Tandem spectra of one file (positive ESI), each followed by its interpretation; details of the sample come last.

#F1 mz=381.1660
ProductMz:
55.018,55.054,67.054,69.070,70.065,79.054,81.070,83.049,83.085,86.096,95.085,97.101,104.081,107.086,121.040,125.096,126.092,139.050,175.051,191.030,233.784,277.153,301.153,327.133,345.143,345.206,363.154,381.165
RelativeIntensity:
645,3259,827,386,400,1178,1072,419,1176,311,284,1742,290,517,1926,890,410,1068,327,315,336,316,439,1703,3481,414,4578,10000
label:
C3H3O+,C4H7+,C5H7+,C5H9+,C4H8N+,C6H7+,C6H9+,C5H7O+,C6H11+,C5H12N+,C7H11+,C7H13+,-,C8H11+,C6H5N2O+,C8H13O+,C7H12NO+,C6H7N2O2+,C9H7N2O2+,C5H7N2O6+,-,-,-,C18H19N2O4+ (3 H2O lost),C18H21N2O5+ (2 H2O lost),-,C18H23N2O6+ (H2O lost),C18H25N2O7+ (precursor)
Annotation?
Tentative composition C18H25N2O7+. A better scan would help confirm this. Confidence 0.77. Observed at 4.1 min.

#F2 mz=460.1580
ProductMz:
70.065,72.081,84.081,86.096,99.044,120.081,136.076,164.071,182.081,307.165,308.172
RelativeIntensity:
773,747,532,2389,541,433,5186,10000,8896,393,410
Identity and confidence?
By mass alone: 136.076 C8H10NO+, 99.044 C5H7O2+, 86.096 C5H12N+, 84.081 C5H10N+, 72.081 C4H10N+, 70.065 C4H8N+. Commonly read as 136.076 (tyrosine immonium), 86.096 (leucine or isoleucine immonium), though other structures fit. Ranked ion formulas (unconfirmed): C18H26N3O11+ (93% of fragment height). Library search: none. Observed at 4.1 min.

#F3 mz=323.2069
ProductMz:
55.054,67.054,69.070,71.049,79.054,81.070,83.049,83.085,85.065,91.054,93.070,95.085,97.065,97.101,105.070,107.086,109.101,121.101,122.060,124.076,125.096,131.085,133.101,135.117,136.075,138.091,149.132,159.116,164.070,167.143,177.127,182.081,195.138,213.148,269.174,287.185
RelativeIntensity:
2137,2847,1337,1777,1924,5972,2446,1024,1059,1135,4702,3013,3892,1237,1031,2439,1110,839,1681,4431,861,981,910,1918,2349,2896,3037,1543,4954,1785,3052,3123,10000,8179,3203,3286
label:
C4H7+,C5H7+,C5H9+,C4H7O+,C6H7+,C6H9+,C5H7O+,C6H11+,C5H9O+,C7H7+,C7H9+,C7H11+,C6H9O+,C7H13+,C8H9+,C8H11+,C8H13+,C9H13+,-,-,C8H13O+,C10H11+,C10H13+,C10H15+,-,-,C11H17+,C12H15+,-,C11H19O+,C12H17O+,-,C12H19O2+,C12H21O3+,C15H25O4+ (3 H2O lost),C15H27O5+ (2 H2O lost)
What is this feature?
Tentatively the lipid MG 12:0;O3 (C15H30O7, [M+H]+). Confidence 0.50. Observed at 4.2 min.

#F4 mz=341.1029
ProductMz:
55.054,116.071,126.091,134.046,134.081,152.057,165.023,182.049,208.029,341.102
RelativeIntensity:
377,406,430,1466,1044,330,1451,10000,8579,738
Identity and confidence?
By mass alone: 134.081 C5H12NO3+, 134.046 C5H4N5+. Ranked ion formulas (unconfirmed): C12H17N6O4S+ (95% of fragment height). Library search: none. Observed at 4.2 min.

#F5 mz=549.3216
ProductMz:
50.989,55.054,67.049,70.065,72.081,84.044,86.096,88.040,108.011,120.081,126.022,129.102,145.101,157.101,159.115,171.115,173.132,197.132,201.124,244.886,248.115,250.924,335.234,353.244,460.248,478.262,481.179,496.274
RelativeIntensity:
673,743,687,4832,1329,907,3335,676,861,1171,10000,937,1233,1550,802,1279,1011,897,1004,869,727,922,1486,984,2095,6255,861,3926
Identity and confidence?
By mass alone: 173.132 C13H17+, 157.101 C12H13+, 145.101 C11H13+, 129.102 C6H13N2O+, 120.081 C8H10N+, 88.040 C3H6NO2+, 86.096 C5H12N+, 84.044 C4H6NO+, 72.081 C4H10N+, 70.065 C4H8N+, 55.054 C4H7+. Commonly read as 86.096 (leucine or isoleucine immonium), 70.065 (proline immonium), though other structures fit. Ranked ion formulas (unconfirmed): C26H49N2O8S+ (89% of fragment height). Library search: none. Observed at 4.2 min.

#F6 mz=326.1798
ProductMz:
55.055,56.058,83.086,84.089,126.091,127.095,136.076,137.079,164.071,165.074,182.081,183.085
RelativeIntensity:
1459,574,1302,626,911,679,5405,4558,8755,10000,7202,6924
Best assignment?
By mass alone: 136.076 C8H10NO+, 126.091 C7H12NO+, 83.086 C6H11+, 55.055 C4H7+. Commonly read as 136.076 (tyrosine immonium), though other structures fit. Formula: undetermined. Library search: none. Observed at 4.2 min.

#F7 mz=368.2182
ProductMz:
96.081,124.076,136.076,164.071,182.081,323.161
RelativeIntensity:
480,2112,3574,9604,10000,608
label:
C6H10N+,C7H10NO+,C8H10NO+,C9H10NO2+,C9H12NO3+,C16H23N2O5+ (C2H7N lost)
Best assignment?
Tentative composition C18H30N3O5+. This ion alone may not settle the call. Confidence 0.79. Observed at 4.2 min.

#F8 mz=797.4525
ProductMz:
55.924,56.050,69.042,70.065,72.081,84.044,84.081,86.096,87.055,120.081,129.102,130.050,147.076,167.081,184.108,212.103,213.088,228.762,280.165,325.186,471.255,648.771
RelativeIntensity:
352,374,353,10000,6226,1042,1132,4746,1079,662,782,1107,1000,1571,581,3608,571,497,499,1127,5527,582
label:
-,-,-,C4H8N+,C4H10N+,C4H6NO+,C5H10N+,C5H12N+,C3H7N2O+,C8H10N+,C6H13N2O+,C5H8NO3+,C5H11N2O3+,C8H11N2O2+,C8H14N3O2+,C9H14N3O3+,C10H9N6+,-,C14H22N3O3+,-,-,-
Identity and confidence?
C35H61N10O11+; most likely C35H60N10O11 as [M+H]+. No structure assigned. A better scan would help confirm this. Confidence 0.72. Observed at 4.3 min.

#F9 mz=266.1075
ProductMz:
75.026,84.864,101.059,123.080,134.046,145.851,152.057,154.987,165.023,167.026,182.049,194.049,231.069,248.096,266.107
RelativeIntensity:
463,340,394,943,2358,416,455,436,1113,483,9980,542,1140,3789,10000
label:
C3H7S+,-,-,C8H11O+,C5H4N5+,-,C5H6N5O+,-,C6H5N4S+ from *c1nc(SC)nc2nc[nH]c12,-,C6H8N5S+ from *Nc1nc(SC)nc2nc[nH]c12,C7H8N5S+ from *CNc1nc(SC)nc2nc[nH]c12,C11H11N4S+ (H2O + NH3 lost),C11H14N5S+ (H2O lost),C11H16N5OS+ (precursor)
Best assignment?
[M+H]+ of C11H15N5OS, probably CSc1nc(NCC=C(C)CO)c2[nH]cnc2n1. Class: Imidazopyrimidines. Confidence 0.78. Observed at 4.3 min.
Ranked candidates for C11H15N5OS [M+H]+: CSc1nc(NCC=C(C)CO)c2[nH]cnc2n1, p=0.78; none of these, p=0.22

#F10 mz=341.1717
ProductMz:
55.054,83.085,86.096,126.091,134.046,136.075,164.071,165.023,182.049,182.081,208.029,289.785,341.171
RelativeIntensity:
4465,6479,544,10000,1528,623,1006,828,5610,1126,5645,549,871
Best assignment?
By mass alone: 136.075 C8H10NO+, 134.046 C5H4N5+, 126.091 C7H12NO+, 86.096 C5H12N+, 83.085 C6H11+, 55.054 C4H7+. Formula: undetermined. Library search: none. Observed at 4.3 min.

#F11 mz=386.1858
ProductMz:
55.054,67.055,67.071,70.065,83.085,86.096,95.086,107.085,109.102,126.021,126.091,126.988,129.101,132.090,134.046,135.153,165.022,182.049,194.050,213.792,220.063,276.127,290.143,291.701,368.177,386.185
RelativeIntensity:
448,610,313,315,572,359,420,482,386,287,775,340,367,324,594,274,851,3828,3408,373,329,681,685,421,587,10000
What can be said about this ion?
By mass alone: 134.046 C5H4N5+, 109.102 C8H13+, 107.085 C8H11+, 95.086 C7H11+, 86.096 C5H12N+, 83.085 C6H11+, 70.065 C4H8N+, 67.055 C5H7+, 55.054 C4H7+. Ranked ion formulas (unconfirmed): C16H28N5O4S+ (84% of fragment height). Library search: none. Observed at 4.4 min.

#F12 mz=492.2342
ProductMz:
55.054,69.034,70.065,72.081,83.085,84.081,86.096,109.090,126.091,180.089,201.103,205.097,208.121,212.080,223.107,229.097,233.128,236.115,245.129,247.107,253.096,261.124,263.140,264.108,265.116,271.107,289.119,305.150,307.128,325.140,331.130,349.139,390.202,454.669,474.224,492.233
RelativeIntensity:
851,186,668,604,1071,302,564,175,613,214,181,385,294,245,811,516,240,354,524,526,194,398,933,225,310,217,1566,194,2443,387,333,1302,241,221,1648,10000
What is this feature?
Neutral losses: H2O to 474.224. Ranked ion formulas (unconfirmed): C24H34N3O8+ (100% of fragment height). If right, neutral C24H33N3O8, [M+H]+. Under C24H34N3O8+: main product ions: 474.224 C24H32N3O7+, 390.202 C20H28N3O5+, 349.139 C17H21N2O6+, 331.130 C17H19N2O5+, 325.140 C15H21N2O6+, 307.128 C15H19N2O5+, 305.150 C16H21N2O4+, 289.119 C15H17N2O4+, 271.107 C15H15N2O3+, 264.108 C10H18NO7+, 263.140 C14H19N2O3+, 261.124 C14H17N2O3+, 253.096 C15H13N2O2+, 247.107 C13H15N2O3+, 245.129 C14H17N2O2+, 233.128 C13H17N2O2+, 229.097 C13H13N2O2+, 223.107 C11H15N2O3+, 205.097 C11H13N2O2+, 126.091 C7H12NO+, 86.096 C5H12N+, 84.081 C5H10N+, 83.085 C6H11+, 72.081 C4H10N+, 70.065 C4H8N+, 69.034 C4H5O+, 55.054 C4H7+. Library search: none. Observed at 4.4 min.

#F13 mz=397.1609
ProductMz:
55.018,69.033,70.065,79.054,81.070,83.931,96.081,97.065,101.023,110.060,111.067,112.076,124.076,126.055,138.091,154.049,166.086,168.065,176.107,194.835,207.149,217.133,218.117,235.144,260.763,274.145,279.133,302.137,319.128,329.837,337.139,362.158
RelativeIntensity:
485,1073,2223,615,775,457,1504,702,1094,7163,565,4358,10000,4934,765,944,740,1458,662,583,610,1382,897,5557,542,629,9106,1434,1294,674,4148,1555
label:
C3H3O+,C4H5O+,C4H8N+,C6H7+,C6H9+,-,C6H10N+,C6H9O+,C4H5O3+,C6H8NO+,-,C6H10NO+,C7H10NO+,C6H8NO2+,C8H12NO+,C7H8NO3+,C9H12NO2+,C8H10NO3+,C11H14NO+,-,C12H19N2O+,C13H17N2O+,C13H16NO2+,C13H19N2O2+,-,C16H20NO3+,C14H19N2O4+,C17H20NO4+ (CH5NO4 lost),C16H19N2O5+ (C2H6O3 lost),-,C16H21N2O6+ (C2H4O2 lost),-
What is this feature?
Tentative composition C18H25N2O8+. Confidence 0.59. Observed at 4.4 min.

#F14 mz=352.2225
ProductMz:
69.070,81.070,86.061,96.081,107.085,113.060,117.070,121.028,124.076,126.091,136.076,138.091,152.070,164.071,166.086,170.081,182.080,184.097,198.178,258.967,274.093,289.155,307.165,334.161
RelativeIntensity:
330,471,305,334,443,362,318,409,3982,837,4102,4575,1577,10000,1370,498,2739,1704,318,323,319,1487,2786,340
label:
-,C6H9+,-,-,C8H11+,-,-,C7H5O2+,C7H10NO+,C7H12NO+,C8H10NO+,C8H12NO+,C8H10NO2+,C9H10NO2+,C9H12NO2+,C8H12NO3+,C9H12NO3+,C9H14NO3+,-,-,-,C16H21N2O3+ (C2H9NO lost),C16H23N2O4+ (C2H7N lost),-
Best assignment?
Tentative composition C18H30N3O4+. Confidence 0.53. Observed at 4.4 min.

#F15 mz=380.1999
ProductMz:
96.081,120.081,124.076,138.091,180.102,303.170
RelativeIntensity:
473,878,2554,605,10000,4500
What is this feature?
Ranked ion formulas (unconfirmed): C19H30N3O3S+ (100% of fragment height). If right, neutral C19H29N3O3S, [M+H]+. Under C19H30N3O3S+: peaks explained: 303.170 C17H23N2O3+, 180.102 C10H14NO2+, 138.091 C8H12NO+, 124.076 C7H10NO+, 120.081 C8H10N+, 96.081 C6H10N+. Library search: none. Observed at 4.4 min.

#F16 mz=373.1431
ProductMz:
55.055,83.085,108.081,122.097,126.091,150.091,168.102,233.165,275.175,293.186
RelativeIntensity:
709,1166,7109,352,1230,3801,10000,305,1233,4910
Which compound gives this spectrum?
Neutral losses: SO3 to 293.186. Ranked ion formulas (unconfirmed): C16H25N2O6S+ (100% of fragment height). If right, neutral C16H24N2O6S, [M+H]+. Under C16H25N2O6S+: fragment formulas: 293.186 C16H25N2O3+, 275.175 C16H23N2O2+, 168.102 C9H14NO2+, 150.091 C9H12NO+, 126.091 C7H12NO+, 108.081 C7H10N+, 83.085 C6H11+, 55.055 C4H7+. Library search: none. Observed at 4.5 min.

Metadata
Organism: Mus musculus
Mass spectrometer: Q Exactive
Study design: Liver and fecal samples were collected from mice fed a low-protein diet or a balanced control diet across the lifespan. The study examines how protein undernutrition changes the fecal and liver metabolome.
Project: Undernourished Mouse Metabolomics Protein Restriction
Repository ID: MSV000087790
